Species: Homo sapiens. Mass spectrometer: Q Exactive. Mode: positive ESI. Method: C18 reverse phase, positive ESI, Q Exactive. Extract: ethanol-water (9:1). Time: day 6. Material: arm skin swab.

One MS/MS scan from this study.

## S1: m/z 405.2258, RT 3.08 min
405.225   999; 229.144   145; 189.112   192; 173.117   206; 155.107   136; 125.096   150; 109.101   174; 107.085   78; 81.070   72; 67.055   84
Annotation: Low-mass fragments fit 109.101 C8H13+, 107.085 C8H11+, 81.070 C6H9+, 67.055 C5H7+. Candidate ion formulas, none certain: C23H33O6+ 0.35.
